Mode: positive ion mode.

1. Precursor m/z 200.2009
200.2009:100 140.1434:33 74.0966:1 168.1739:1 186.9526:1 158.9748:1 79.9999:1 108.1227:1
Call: C12H26NO+; most likely C12H25NO as [M+H]+. No structure assigned. Observed at 5.9 min. Collision energy 21.

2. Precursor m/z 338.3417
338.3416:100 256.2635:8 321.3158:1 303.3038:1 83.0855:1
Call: Precursor loses NH3 to 321.3158, H2O + NH3 to 303.3038. C22H44NO+; most likely C22H43NO as [M+H]+. No structure assigned. Observed at 5.8 min. Collision energy 21.
Chance of each structure for C22H43NO [M+H]+: N-cyclohexylhexadecanamide, CCCCCCCCCCCCCCCC(=O)NC1CCCCC1 (0.11) | other (0.89)

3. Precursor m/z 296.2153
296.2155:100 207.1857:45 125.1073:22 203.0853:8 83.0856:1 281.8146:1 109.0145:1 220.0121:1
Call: Tentative formulas, best first: C16H30N3S+ (68% of fragment height). Top candidate: [M+H]+ of C16H29N3S. Observed at 5.9 min. Collision energy 21.

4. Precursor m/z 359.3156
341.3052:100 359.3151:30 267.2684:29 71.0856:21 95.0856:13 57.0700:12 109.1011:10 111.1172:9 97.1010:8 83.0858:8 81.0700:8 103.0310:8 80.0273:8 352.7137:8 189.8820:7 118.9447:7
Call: Precursor loses H2O to 341.3052. Probably MG 18:0, C21H42O4, as [M+H]+. Observed at 5.8 min. Collision energy 21.

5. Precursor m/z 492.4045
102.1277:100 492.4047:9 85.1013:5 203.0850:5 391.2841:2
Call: [M+H]+ of C30H53NO4; best candidate, uncertain: CCCCCCNC(=O)CCC(C)C1CCC2C3C(O)CC4CC(O)CCC4(C)C3CC(O)C12C. Observed at 5.9 min. Collision energy 21.
Chance of each structure for C30H53NO4 [M+H]+: CCCCCCNC(=O)CCC(C)C1CCC2C3C(O)CC4CC(O)CCC4(C)C3CC(O)C12C (0.51) | CCCCCCNC(=O)CCC(C)C1CCC2C3C(O)C(O)C4CC(O)CCC4(C)C3CCC12C (in silico) (0.04) | other (0.45)

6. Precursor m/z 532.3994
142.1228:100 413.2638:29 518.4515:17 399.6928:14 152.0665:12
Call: Tentative formulas, best first: C32H54NO5+ (38% of fragment height). Observed at 5.9 min. Collision energy 21.

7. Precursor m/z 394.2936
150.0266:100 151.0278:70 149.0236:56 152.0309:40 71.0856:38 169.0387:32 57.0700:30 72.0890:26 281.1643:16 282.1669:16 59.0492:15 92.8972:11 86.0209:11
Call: No confident match or formula. Observed at 5.9 min. Collision energy 21.

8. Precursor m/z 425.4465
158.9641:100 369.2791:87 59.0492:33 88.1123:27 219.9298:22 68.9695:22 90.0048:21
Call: No confident match or formula. Observed at 5.9 min. Collision energy 21.

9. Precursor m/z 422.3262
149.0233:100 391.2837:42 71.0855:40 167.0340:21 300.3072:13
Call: Precursor loses CH5N to 391.2837. C25H44NO4+; most likely C25H40O4 as [M+NH4]+. No structure assigned. Likely class: Benzene and substituted derivatives. Observed at 5.9 min. Collision energy 21.

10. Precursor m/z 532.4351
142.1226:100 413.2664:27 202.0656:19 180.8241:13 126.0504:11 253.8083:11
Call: Tentative formulas, best first: C33H58NO4+ (48% of fragment height). Observed at 5.9 min. Collision energy 21.

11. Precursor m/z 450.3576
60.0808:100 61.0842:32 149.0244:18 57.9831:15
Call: Composition C27H48NO4+; not identified further. A better scan would help confirm this. Observed at 5.8 min. Collision energy 21.

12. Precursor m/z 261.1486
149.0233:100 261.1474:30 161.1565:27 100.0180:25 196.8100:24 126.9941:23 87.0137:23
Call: Composition C16H21O3+; not identified further. This ion alone may not settle the call. Observed at 5.8 min. Collision energy 21.

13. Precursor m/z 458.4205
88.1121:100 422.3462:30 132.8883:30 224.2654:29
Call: Best ion formula, uncertain: C27H56NO4+. Observed at 5.8 min. Collision energy 21.

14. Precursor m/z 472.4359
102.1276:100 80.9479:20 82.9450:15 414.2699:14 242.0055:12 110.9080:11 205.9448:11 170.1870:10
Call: Tentative formulas, best first: C28H58NO4+ (28% of fragment height). Observed at 5.9 min. Collision energy 21.

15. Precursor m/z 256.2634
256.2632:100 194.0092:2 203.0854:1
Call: Composition C16H34NO+; not identified further. May be an in-source fragment. Observed at 5.8 min. Collision energy 21.

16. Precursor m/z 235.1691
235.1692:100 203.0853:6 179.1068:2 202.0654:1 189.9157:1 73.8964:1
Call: Precursor loses C4H8 to 179.1068. Best ion formula, uncertain: C15H23O2+. Observed at 5.9 min. Collision energy 21.

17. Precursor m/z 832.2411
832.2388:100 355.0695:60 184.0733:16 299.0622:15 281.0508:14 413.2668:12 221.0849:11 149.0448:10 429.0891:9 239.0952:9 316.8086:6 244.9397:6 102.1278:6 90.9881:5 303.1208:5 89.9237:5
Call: No confident match or formula. Observed at 5.9 min. Collision energy 21.

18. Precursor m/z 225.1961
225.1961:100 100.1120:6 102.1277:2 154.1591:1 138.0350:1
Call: C13H25N2O+; most likely C13H24N2O as [M+H]+. No structure assigned. Observed at 5.8 min. Collision energy 21.
Chance of each structure for C13H24N2O [M+H]+: Dicyclohexylurea, O=C(NC1CCCCC1)NC1CCCCC1 (0.36) | other (0.64)

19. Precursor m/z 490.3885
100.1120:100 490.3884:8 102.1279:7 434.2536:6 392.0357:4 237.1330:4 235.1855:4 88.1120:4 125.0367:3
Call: Best ion formula, uncertain: C30H52NO4+. Likely class: Steroids and steroid derivatives. Observed at 5.8 min. Collision energy 21.
Chance of each structure for C30H51NO4 [M+H]+: CCCCCCNC(=O)CCC(C)C1CCC2C3C(O)CC4CC(O)CCC4(C)C3CC(=O)C12C (in silico) (0.13) | CC(CCC(=O)NC1CCCCC1)C1CCC2C3C(O)CC4CC(O)CCC4(C)C3CC(O)C12C (0.10) | other (0.77)

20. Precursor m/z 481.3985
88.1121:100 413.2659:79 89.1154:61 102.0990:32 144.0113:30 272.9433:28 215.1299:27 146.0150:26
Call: Best ion formula, uncertain: C28H53N2O4+. This ion alone may not settle the call. Much of the strong signal is not assigned to this ion. Observed at 5.9 min. Collision energy 21.

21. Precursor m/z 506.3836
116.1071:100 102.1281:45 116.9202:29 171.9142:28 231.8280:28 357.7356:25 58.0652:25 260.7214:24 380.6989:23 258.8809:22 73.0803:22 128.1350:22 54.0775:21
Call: Best ion formula, uncertain: C30H52NO5+. A better scan would help confirm this. Much of the strong signal is not assigned to this ion. Observed at 5.9 min. Collision energy 21.

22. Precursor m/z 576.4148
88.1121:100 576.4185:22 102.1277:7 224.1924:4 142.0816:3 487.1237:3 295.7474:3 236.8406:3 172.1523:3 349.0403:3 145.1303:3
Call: No confident match or formula. Observed at 5.9 min. Collision energy 21.

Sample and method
Source: Homo sapiens; human cytomegalovirus
Mass spectrometer: Thermo Orbitrap Exploris 240
Method: positive mode, reversed phase C18
Strain: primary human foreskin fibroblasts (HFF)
Material: cultured primary fibroblast cells
Treatment: HCMV infection with vehicle (water)
Time: 72 hours post infection
Run details: dna synthesis inhibtor: H20 Time
Dataset: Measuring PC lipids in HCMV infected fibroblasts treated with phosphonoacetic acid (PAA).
